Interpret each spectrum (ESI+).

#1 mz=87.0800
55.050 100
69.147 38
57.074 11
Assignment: The ion is C5H11O+. This scan alone may not settle the call. Much of the strong signal is not assigned to this ion. RT 13.9 min.

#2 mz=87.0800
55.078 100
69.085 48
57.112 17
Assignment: Best ion formula, uncertain: C5H11O+. Much of the strong signal is not assigned to this ion. RT 14.0 min.

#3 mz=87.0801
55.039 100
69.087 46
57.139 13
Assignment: Best ion formula, uncertain: C5H11O+. This scan alone may not settle the call. Much of the strong signal is not assigned to this ion. RT 14.1 min.

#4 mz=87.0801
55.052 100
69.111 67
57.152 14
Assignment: The ion is C5H11O+. This scan alone may not settle the call. Much of the strong signal is not assigned to this ion. RT 14.1 min.

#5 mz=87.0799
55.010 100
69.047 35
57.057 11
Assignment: Best ion formula, uncertain: C5H11O+. This scan alone may not settle the call. Much of the strong signal is not assigned to this ion. RT 13.7 min.

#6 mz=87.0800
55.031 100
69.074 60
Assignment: Best ion formula, uncertain: C5H11O+. Much of the strong signal is not assigned to this ion. RT 14.1 min.

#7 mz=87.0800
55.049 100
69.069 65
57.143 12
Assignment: The ion is C5H11O+. This scan alone may not settle the call. Much of the strong signal is not assigned to this ion. RT 14.2 min.

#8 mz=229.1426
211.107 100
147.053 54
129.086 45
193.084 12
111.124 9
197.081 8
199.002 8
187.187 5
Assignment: The ion is C12H21O4+. This scan alone may not settle the call. Much of the strong signal is not assigned to this ion. RT 14.2 min.

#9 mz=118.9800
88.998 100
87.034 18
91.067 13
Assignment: Reads as inorganic or metal-containing ion. This scan alone may not settle the call. Confidence 0.78. RT 14.2 min.

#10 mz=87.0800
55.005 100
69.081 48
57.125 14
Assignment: Best ion formula, uncertain: C5H11O+. Much of the strong signal is not assigned to this ion. RT 13.9 min.

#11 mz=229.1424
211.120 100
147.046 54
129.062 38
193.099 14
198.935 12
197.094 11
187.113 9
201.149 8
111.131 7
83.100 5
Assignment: Best ion formula, uncertain: C12H21O4+. This scan alone may not settle the call. Much of the strong signal is not assigned to this ion. RT 13.7 min.

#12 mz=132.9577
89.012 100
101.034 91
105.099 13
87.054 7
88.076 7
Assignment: Reads as inorganic or metal-containing ion. This scan alone may not settle the call. Confidence 0.60. RT 14.1 min.

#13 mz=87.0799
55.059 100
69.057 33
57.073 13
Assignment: The ion is C5H11O+. This scan alone may not settle the call. Much of the strong signal is not assigned to this ion. RT 13.8 min.

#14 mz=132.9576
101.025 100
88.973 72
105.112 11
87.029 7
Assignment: Reads as inorganic or metal-containing ion. This scan alone may not settle the call. Confidence 0.66. RT 13.7 min.

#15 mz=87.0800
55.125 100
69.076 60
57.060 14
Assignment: Best ion formula, uncertain: C5H11O+. Much of the strong signal is not assigned to this ion. RT 14.2 min.

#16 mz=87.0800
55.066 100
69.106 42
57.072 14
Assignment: Best ion formula, uncertain: C5H11O+. This scan alone may not settle the call. Much of the strong signal is not assigned to this ion. RT 14.0 min.

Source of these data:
Sample origin: Homo sapiens
MS platform: LTQ Orbitrap Velos (Thermo Scientific)
Material: maternal plasma
Data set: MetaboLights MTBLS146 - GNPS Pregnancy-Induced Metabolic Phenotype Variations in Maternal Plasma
